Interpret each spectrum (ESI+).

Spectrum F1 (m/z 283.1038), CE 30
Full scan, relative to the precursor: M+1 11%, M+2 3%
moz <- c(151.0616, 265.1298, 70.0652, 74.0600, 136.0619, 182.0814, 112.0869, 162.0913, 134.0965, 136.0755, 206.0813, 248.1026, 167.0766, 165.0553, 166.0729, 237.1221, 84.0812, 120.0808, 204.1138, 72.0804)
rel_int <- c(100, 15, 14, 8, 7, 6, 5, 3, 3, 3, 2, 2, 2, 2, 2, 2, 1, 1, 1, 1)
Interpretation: Ion C11H15N4O5+, likely [M+H]+ of C11H14N4O5; structure open. RT = 2.2 min.
Peaks: m/z 70.0652 C4H8N+; m/z 74.0600 C3H8NO+; m/z 112.0869 C5H10N3+ (loss of C6H5NO5); m/z 151.0616 C6H7N4O+ (loss of C5H8O4); m/z 182.0814 C9H12NO3+ (loss of C2H3N3O2)

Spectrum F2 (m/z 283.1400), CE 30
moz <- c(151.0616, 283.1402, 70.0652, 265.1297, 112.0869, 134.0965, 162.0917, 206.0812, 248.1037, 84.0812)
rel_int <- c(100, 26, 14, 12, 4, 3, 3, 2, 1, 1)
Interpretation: Ion C12H19N4O4+, likely [M+H]+ of C12H18N4O4; structure open. The spectrum may be mixed. RT = 2.2 min.
Peaks: m/z 70.0652 C4H8N+; m/z 151.0616 C6H7N4O+ (loss of C6H12O3); m/z 265.1297 C12H17N4O3+ (loss of H2O); m/z 283.1402 precursor

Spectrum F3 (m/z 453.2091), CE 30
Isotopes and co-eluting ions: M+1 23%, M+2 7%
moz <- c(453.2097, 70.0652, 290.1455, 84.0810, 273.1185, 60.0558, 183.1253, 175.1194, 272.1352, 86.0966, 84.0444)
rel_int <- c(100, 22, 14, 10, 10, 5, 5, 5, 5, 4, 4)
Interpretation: By mass alone: 86.0966 C5H12N+, 84.0810 C5H10N+, 84.0444 C4H6NO+, 70.0652 C4H8N+. Commonly read as 86.0966 (leucine or isoleucine immonium), 84.0810 (lysine or pipecolate immonium), 84.0444 (glutamate or glutamine fragment), though other structures fit. RT = 2.2 min

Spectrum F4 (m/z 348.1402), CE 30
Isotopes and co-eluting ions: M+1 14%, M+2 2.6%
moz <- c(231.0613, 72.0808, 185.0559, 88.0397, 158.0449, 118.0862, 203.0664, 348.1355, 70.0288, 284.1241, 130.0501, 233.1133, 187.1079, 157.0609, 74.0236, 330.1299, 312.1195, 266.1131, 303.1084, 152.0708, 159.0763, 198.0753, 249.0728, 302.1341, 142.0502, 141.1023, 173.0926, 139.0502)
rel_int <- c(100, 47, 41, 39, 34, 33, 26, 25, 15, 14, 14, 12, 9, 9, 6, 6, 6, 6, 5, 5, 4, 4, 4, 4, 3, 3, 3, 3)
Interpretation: Tentatively Asp-Asp-Val, CC(C)C(NC(=O)C(CC(=O)O)NC(=O)C(N)CC(=O)O)C(=O)O or a related isomer (C13H21N3O8, [M+H]+). RT = 2.2 min.
Peaks: m/z 70.0288 C3H4NO+; m/z 72.0808 C4H10N+; m/z 74.0236 C2H4NO2+; m/z 88.0397 C3H6NO2+; m/z 118.0862 C5H12NO2+; m/z 130.0501 C5H8NO3+; m/z 152.0708 C8H10NO2+ (loss of C5H12N2O6); m/z 157.0609 C6H9N2O3+ (loss of C7H13NO5); m/z 158.0449 C6H8NO4+ (loss of C7H14N2O4); m/z 159.0763 C6H11N2O3+ (loss of C7H11NO5); m/z 185.0559 C7H9N2O4+ (loss of C6H13NO4); m/z 187.1079 C8H15N2O3+ (loss of C5H7NO5); m/z 198.0753 C9H12NO4+ (loss of C4H10N2O4); m/z 203.0664 C7H11N2O5+ (loss of C6H11NO3); m/z 231.0613 C8H11N2O6+ (loss of C5H11NO2); m/z 233.1133 C9H17N2O5+ (loss of C4H5NO3); m/z 266.1131 C12H16N3O4+ (loss of CH6O4); m/z 284.1241 C12H18N3O5+ (loss of CH2O2 + H2O); m/z 312.1195 C13H18N3O6+ (loss of 2 H2O); m/z 330.1299 C13H20N3O7+ (loss of H2O)
Ranked candidates for C13H21N3O8 [M+H]+: Asp-Asp-Val, CC(C)C(NC(=O)C(CC(=O)O)NC(=O)C(N)CC(=O)O)C(=O)O, p=0.42; none of these, p=0.58

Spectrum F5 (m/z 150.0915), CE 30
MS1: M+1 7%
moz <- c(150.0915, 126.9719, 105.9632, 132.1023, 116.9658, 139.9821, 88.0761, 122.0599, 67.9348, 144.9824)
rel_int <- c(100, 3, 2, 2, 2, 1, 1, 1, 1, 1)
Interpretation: Precursor loses C2H4 to 122.0599. By mass alone: 122.0599 C7H8NO+. RT = 2.2 min

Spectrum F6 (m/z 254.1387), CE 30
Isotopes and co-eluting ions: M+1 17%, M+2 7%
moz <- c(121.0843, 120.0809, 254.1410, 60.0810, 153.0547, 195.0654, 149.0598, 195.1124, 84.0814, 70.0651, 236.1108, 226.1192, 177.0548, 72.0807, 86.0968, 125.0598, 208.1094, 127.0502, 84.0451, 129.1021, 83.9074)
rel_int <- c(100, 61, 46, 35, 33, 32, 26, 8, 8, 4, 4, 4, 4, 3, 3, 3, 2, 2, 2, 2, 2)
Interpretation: Ion formula probably C13H20NO4+. This spectrum alone may not be enough to confirm it. RT = 2.3 min.
Peaks: m/z 60.0810 C3H10N+ (loss of C10H10O4); m/z 70.0651 C4H8N+ (loss of C9H12O4); m/z 84.0814 C5H10N+ (loss of C8H10O4); m/z 120.0809 C8H10N+ (loss of C5H10O4); m/z 149.0598 C9H9O2+ (loss of C4H11NO2); m/z 153.0547 C8H9O3+ (loss of C5H11NO); m/z 195.0654 C10H11O4+ (loss of C3H9N); m/z 254.1410 precursor

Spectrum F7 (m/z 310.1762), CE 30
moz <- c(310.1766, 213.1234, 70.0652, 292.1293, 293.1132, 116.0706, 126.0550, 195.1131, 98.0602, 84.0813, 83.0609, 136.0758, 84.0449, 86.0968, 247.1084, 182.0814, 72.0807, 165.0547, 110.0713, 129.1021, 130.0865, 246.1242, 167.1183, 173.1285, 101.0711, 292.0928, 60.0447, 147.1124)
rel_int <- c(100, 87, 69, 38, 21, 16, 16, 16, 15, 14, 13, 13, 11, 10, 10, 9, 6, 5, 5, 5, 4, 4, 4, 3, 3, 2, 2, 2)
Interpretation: [M+H]+ of C15H23N3O4; probably Pro-Pro-Pro, O=C(O)C1CCCN1C(=O)C1CCCN1C(=O)C1CCCN1 or a near isomer. Likely class: Polypeptides. The spectrum may be mixed. RT = 2.2 min.
Peaks: m/z 70.0652 C4H8N+; m/z 72.0807 C4H10N+; m/z 83.0609 C4H7N2+; m/z 84.0449 C4H6NO+; m/z 84.0813 C5H10N+; m/z 86.0968 C5H12N+; m/z 98.0602 C5H8NO+; m/z 110.0713 C5H8N3+; m/z 116.0706 C5H10NO2+ (loss of C10H14N2O2); m/z 126.0550 C6H8NO2+ (loss of C9H16N2O2); m/z 129.1021 C6H13N2O+ (loss of C9H11NO3); m/z 130.0865 C6H12NO2+ (loss of C9H12N2O2); m/z 136.0758 C8H10NO+ (loss of C7H14N2O3); m/z 165.0547 C9H9O3+ (loss of C6H15N3O); m/z 167.1183 C9H15N2O+ (loss of C6H9NO3); m/z 182.0814 C9H12NO3+ (loss of C6H12N2O); m/z 195.1131 C10H15N2O2+ (loss of C5H9NO2); m/z 213.1234 C10H17N2O3+ (loss of C5H7NO); m/z 246.1242 C13H16N3O2+ (loss of C2H8O2); m/z 247.1084 C13H15N2O3+ (loss of C2H9NO); m/z 310.1766 precursor
Ranked candidates for C15H23N3O4 [M+H]+: Pro-Pro-Pro, O=C(O)C1CCCN1C(=O)C1CCCN1C(=O)C1CCCN1, p=0.73; none of these, p=0.27

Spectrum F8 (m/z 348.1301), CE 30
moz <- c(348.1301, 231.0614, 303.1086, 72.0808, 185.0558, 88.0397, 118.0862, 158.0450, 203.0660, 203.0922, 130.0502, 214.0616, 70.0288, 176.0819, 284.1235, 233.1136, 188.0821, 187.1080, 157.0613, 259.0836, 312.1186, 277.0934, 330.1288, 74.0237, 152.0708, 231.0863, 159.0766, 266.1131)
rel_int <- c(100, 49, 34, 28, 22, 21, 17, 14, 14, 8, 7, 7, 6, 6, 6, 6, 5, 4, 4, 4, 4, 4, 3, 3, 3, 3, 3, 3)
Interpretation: Precursor loses CH3NO to 303.1086. By mass alone: 159.0766 C6H11N2O3+, 158.0450 C6H8NO4+, 157.0613 C6H9N2O3+, 152.0708 C8H10NO2+, 130.0502 C5H8NO3+, 118.0862 C5H12NO2+, 88.0397 C3H6NO2+, 74.0237 C2H4NO2+, 72.0808 C4H10N+, 70.0288 C3H4NO+. The spectrum may be mixed. RT = 2.1 min

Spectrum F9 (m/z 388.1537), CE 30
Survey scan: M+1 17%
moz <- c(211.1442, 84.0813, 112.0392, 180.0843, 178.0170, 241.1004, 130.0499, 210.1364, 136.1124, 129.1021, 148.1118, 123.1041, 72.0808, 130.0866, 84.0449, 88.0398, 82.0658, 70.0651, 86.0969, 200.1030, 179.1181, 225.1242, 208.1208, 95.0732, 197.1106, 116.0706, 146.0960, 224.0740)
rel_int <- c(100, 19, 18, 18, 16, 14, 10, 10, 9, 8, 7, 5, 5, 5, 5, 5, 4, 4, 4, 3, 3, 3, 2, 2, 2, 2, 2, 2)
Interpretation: Tentative formulas, best first: C16H26N3O6S+ (97% of fragment height). If right, neutral C16H25N3O6S, [M+H]+. Assuming C16H26N3O6S+: assigned ions: 241.1004 C11H17N2O2S+, 211.1442 C11H19N2O2+, 180.0843 C10H14NS+, 178.0170 C5H8NO4S+, 148.1118 C10H14N+, 136.1124 C9H14N+, 130.0866 C6H12NO2+, 130.0499 C5H8NO3+, 129.1021 C6H13N2O+, 112.0392 C5H6NO2+, 88.0398 C3H6NO2+, 84.0813 C5H10N+, 84.0449 C4H6NO+, 82.0658 C5H8N+, 72.0808 C4H10N+. RT = 2.3 min

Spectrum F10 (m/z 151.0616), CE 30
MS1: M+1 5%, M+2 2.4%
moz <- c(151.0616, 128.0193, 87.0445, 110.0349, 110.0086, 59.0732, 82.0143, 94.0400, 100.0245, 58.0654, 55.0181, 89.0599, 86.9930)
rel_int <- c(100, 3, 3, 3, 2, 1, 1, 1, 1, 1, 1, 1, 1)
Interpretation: Ion formula probably C6H7N4O+. This spectrum alone may not be enough to confirm it. RT = 2.2 min

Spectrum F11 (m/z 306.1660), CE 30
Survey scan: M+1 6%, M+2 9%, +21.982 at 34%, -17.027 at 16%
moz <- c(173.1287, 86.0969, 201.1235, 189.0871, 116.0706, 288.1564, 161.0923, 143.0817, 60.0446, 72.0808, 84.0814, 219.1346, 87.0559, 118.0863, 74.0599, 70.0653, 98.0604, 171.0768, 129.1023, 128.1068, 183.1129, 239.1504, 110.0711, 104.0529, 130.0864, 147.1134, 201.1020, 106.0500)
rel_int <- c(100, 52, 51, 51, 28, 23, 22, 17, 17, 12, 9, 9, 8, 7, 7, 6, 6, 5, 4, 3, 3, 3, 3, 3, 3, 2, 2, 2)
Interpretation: Ion C12H24N3O6+, likely [M+H]+ of C12H23N3O6; structure open. Likely class: Polypeptides. RT = 2.1 min.
Peaks: m/z 60.0446 C2H6NO+; m/z 70.0653 C4H8N+; m/z 72.0808 C4H10N+; m/z 74.0599 C3H8NO+; m/z 84.0814 C5H10N+; m/z 86.0969 C5H12N+; m/z 87.0559 C3H7N2O+; m/z 98.0604 C5H8NO+; m/z 116.0706 C5H10NO2+ (loss of C7H14N2O4); m/z 118.0863 C5H12NO2+ (loss of C7H12N2O4); m/z 143.0817 C6H11N2O2+ (loss of C6H13NO4); m/z 161.0923 C6H13N2O3+ (loss of C6H11NO3); m/z 171.0768 C7H11N2O3+ (loss of C5H13NO3); m/z 173.1287 C8H17N2O2+ (loss of C4H7NO4); m/z 189.0871 C7H13N2O4+ (loss of C5H11NO2); m/z 201.1235 C9H17N2O3+ (loss of C3H7NO3); m/z 219.1346 C9H19N2O4+ (loss of C3H5NO2); m/z 288.1564 C12H22N3O5+ (loss of H2O)
Ranked candidates for C12H23N3O6 [M+H]+: Ser-Leu-Ser, CC(C)CC(NC(=O)C(N)CO)C(=O)NC(CO)C(=O)O, p=0.16; Ser-Ile-Ser, CCC(C)C(NC(=O)C(N)CO)C(=O)NC(CO)C(=O)O, p=0.04; none of these, p=0.80

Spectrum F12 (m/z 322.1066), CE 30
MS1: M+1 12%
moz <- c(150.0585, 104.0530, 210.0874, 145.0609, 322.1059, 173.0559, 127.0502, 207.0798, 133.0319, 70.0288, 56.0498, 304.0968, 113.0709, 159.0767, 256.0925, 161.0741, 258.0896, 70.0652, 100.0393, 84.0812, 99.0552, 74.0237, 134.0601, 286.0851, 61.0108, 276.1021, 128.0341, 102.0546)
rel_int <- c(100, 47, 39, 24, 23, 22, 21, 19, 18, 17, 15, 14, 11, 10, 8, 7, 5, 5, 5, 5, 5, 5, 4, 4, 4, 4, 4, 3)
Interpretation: Tentatively Asp-Gly-Met, CSCCC(NC(=O)CNC(=O)C(N)CC(=O)O)C(=O)O or a related isomer (C11H19N3O6S, [M+H]+). RT = 2.3 min.
Peaks: m/z 56.0498 C3H6N+; m/z 61.0108 C2H5S+; m/z 70.0288 C3H4NO+; m/z 70.0652 C4H8N+; m/z 74.0237 C2H4NO2+; m/z 84.0812 C5H10N+; m/z 99.0552 C4H7N2O+; m/z 100.0393 C4H6NO2+; m/z 104.0530 C4H10NS+; m/z 113.0709 C5H9N2O+; m/z 127.0502 C5H7N2O2+ (loss of C6H13NO4S); m/z 133.0319 C5H9O2S+ (loss of C6H11N3O4); m/z 134.0601 C8H8NO+ (loss of C3H12N2O5S); m/z 145.0609 C5H9N2O3+ (loss of C6H11NO3S); m/z 150.0585 C5H12NO2S+ (loss of C6H8N2O4); m/z 159.0767 C6H11N2O3+ (loss of C5H9NO3S); m/z 161.0741 C6H13N2OS+ (loss of C5H7NO5); m/z 173.0559 C6H9N2O4+ (loss of C5H11NO2S); m/z 207.0798 C7H15N2O3S+ (loss of C4H5NO3); m/z 210.0874 C9H12N3O3+ (loss of C2H8O3S); m/z 256.0925 C10H14N3O5+ (loss of CH6OS); m/z 276.1021 C10H18N3O4S+ (loss of CH2O2); m/z 286.0851 C11H16N3O4S+ (loss of 2 H2O); m/z 304.0968 C11H18N3O5S+ (loss of H2O); m/z 322.1059 precursor
Ranked candidates for C11H19N3O6S [M+H]+: Asp-Gly-Met, CSCCC(NC(=O)CNC(=O)C(N)CC(=O)O)C(=O)O, p=0.11; none of these, p=0.89

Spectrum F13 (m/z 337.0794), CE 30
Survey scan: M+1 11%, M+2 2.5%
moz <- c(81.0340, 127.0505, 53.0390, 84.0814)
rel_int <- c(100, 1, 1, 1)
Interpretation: Ion C11H18N2O8P+, likely [M+H]+ of C11H17N2O8P; structure open. RT = 2.2 min.
Peaks: m/z 81.0340 C5H5O+
Ranked candidates for C11H17N2O8P [M+H]+: COP(=O)(O)OCC1OC(n2cc(C)c(=O)[nH]c2=O)CC1O, p=0.10; COC1CC(n2cc(C)c(=O)[nH]c2=O)OC1COP(=O)(O)O, p=0.10; Cc1cn(C2CC(O)C(COCP(=O)(O)O)O2)c(=O)[nH]c1=O, p=0.03; none of these, p=0.77

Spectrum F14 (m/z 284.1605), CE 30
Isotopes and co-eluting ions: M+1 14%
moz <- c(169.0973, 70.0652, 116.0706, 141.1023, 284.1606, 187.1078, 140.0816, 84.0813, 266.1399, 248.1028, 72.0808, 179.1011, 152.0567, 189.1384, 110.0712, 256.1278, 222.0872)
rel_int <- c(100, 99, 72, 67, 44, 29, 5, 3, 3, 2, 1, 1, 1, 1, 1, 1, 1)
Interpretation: [M+H]+ of C13H21N3O4; probably Pro-Ala-Pro, CC(NC(=O)C1CCCN1)C(=O)N1CCCC1C(=O)O or a near isomer. RT = 2.1 min.
Peaks: m/z 70.0652 C4H8N+; m/z 116.0706 C5H10NO2+ (loss of C8H12N2O2); m/z 140.0816 C6H10N3O+ (loss of C7H12O3); m/z 141.1023 C7H13N2O+ (loss of C6H9NO3); m/z 169.0973 C8H13N2O2+ (loss of C5H9NO2); m/z 187.1078 C8H15N2O3+ (loss of C5H7NO); m/z 284.1606 precursor
Ranked candidates for C13H21N3O4 [M+H]+: Pro-Ala-Pro, CC(NC(=O)C1CCCN1)C(=O)N1CCCC1C(=O)O, p=0.73; Ala-Pro-Pro, CC(N)C(=O)N1CCCC1C(=O)N1CCCC1C(=O)O, p=0.04; none of these, p=0.23

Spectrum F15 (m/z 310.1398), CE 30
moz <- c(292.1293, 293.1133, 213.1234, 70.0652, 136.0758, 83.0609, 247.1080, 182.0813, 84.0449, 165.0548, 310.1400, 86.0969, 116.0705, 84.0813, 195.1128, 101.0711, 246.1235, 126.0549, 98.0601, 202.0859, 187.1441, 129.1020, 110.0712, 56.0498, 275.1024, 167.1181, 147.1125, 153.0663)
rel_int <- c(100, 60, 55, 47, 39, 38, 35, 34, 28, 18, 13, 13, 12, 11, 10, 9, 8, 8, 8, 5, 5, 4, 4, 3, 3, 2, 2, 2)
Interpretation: Tentatively Gln-Tyr, NC(=O)CCC(N)C(=O)NC(Cc1ccc(O)cc1)C(=O)O or a related isomer (C14H19N3O5, [M+H]+). Likely class: Carboxylic acids and derivatives. The spectrum may be mixed. RT = 2.1 min.
Peaks: m/z 70.0652 C4H8N+; m/z 83.0609 C4H7N2+; m/z 84.0449 C4H6NO+; m/z 84.0813 C5H10N+; m/z 86.0969 C5H12N+; m/z 98.0601 C5H8NO+; m/z 101.0711 C4H9N2O+; m/z 116.0705 C5H10NO2+ (loss of C9H10N2O3); m/z 126.0549 C6H8NO2+ (loss of C8H12N2O3); m/z 129.1020 C6H13N2O+ (loss of C8H7NO4); m/z 136.0758 C8H10NO+ (loss of C6H10N2O4); m/z 165.0548 C9H9O3+ (loss of C5H11N3O2); m/z 182.0813 C9H12NO3+ (loss of C5H8N2O2); m/z 195.1128 C10H15N2O2+ (loss of C4H5NO3); m/z 202.0859 C12H12NO2+ (loss of C2H8N2O3); m/z 213.1234 C10H17N2O3+ (loss of C4H3NO2); m/z 246.1235 C13H16N3O2+ (loss of CH2O2 + H2O); m/z 247.1080 C13H15N2O3+ (loss of CH5NO2); m/z 292.1293 C14H18N3O4+ (loss of H2O); m/z 293.1133 C14H17N2O5+ (loss of NH3); m/z 310.1400 precursor
Ranked candidates for C14H19N3O5 [M+H]+: Gln-Tyr, NC(=O)CCC(N)C(=O)NC(Cc1ccc(O)cc1)C(=O)O, p=0.70; none of these, p=0.30

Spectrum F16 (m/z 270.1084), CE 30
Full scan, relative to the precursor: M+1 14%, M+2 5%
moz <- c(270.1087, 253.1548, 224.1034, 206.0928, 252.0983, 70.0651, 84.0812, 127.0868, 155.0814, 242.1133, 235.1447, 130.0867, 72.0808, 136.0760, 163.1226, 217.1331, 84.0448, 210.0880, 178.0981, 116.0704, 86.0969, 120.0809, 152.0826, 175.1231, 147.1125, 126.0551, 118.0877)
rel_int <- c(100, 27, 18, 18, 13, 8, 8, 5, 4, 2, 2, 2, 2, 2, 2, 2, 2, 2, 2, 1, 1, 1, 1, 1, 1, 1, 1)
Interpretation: Precursor loses H2O to 252.0983, CH2O2 to 224.1034, CH2O2 + H2O to 206.0928. By mass alone: 155.0814 C7H11N2O2+, 136.0760 C8H10NO+, 130.0867 C6H12NO2+, 127.0868 C6H11N2O+, 116.0704 C5H10NO2+, 84.0812 C5H10N+, 84.0448 C4H6NO+, 72.0808 C4H10N+, 70.0651 C4H8N+. Commonly read as 84.0812 (lysine or pipecolate immonium), 70.0651 (proline immonium), though other structures fit. RT = 2.2 min

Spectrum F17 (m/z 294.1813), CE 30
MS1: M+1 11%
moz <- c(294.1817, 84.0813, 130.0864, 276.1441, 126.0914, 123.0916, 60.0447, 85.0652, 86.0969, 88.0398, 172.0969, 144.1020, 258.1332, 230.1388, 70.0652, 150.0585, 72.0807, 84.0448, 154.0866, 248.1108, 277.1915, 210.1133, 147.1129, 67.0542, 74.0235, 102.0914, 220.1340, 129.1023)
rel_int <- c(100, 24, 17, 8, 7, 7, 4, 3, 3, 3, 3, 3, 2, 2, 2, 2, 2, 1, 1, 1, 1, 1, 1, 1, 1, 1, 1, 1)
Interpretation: Ion formula probably C15H24N3O3+. Likely class: Carboxylic acids and derivatives. RT = 2.1 min.
Peaks: m/z 60.0447 C2H6NO+; m/z 67.0542 C5H7+; m/z 70.0652 C4H8N+; m/z 72.0807 C4H10N+; m/z 84.0448 C4H6NO+; m/z 84.0813 C5H10N+; m/z 85.0652 C5H9O+; m/z 86.0969 C5H12N+; m/z 88.0398 C3H6NO2+; m/z 123.0916 C7H11N2+ (loss of C8H13NO3); m/z 126.0914 C7H12NO+ (loss of C8H12N2O2); m/z 130.0864 C6H12NO2+ (loss of C9H12N2O); m/z 144.1020 C7H14NO2+ (loss of C8H10N2O); m/z 147.1129 C6H15N2O2+ (loss of C9H9NO); m/z 154.0866 C8H12NO2+ (loss of C7H12N2O); m/z 172.0969 C8H14NO3+ (loss of C7H10N2); m/z 210.1133 C11H16NO3+ (loss of C4H8N2); m/z 294.1817 precursor
Ranked candidates for C15H24N3O3 [M]+: CC(=O)NC(CCCC[n+]1ccc(N(C)C)cc1)C(=O)O (in silico), p=0.14; none of these, p=0.86

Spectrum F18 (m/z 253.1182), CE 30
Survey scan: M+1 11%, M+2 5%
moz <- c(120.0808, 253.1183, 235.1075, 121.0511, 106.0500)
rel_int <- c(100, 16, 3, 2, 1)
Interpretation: [M+H]+ of C12H16N2O4; probably H-Phe-Ser-OH, NC(Cc1ccccc1)C(=O)NC(CO)C(=O)O or a near isomer. Likely class: Carboxylic acids and derivatives. RT = 2.3 min.
Peaks: m/z 120.0808 C8H10N+ (loss of C4H7NO4); m/z 253.1183 precursor
Ranked candidates for C12H16N2O4 [M+H]+: H-Phe-Ser-OH, NC(Cc1ccccc1)C(=O)NC(CO)C(=O)O, p=0.79; none of these, p=0.21

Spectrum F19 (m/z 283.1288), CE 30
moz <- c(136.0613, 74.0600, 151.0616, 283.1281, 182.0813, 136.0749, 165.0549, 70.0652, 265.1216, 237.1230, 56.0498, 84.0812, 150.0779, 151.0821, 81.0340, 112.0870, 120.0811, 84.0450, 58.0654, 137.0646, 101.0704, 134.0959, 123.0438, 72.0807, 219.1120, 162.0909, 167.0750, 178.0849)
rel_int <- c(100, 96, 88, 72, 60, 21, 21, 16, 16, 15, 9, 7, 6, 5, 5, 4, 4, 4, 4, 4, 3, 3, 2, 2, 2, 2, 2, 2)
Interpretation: Tentatively Thr-Tyr, CC(O)C(N)C(=O)NC(Cc1ccc(O)cc1)C(=O)O or a related isomer (C13H18N2O5, [M+H]+). Likely class: Carboxylic acids and derivatives. The spectrum may be mixed. RT = 2.2 min.
Peaks: m/z 56.0498 C3H6N+; m/z 58.0654 C3H8N+; m/z 70.0652 C4H8N+; m/z 74.0600 C3H8NO+; m/z 81.0340 C5H5O+; m/z 84.0450 C4H6NO+ (loss of C9H13NO4); m/z 84.0812 C5H10N+ (loss of C8H9NO5); m/z 120.0811 C8H10N+ (loss of C5H9NO5); m/z 136.0613 C4H10NO4+ (loss of C9H9NO); m/z 136.0749 C8H10NO+ (loss of C5H9NO4); m/z 165.0549 C9H9O3+ (loss of C4H10N2O2); m/z 182.0813 C9H12NO3+ (loss of C4H7NO2); m/z 237.1230 C12H17N2O3+ (loss of CH2O2); m/z 283.1281 precursor
Ranked candidates for C13H18N2O5 [M+H]+: Thr-Tyr, CC(O)C(N)C(=O)NC(Cc1ccc(O)cc1)C(=O)O, p=0.70; none of these, p=0.30

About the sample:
Instrument: Thermo Q Exactive Orbitrap
Run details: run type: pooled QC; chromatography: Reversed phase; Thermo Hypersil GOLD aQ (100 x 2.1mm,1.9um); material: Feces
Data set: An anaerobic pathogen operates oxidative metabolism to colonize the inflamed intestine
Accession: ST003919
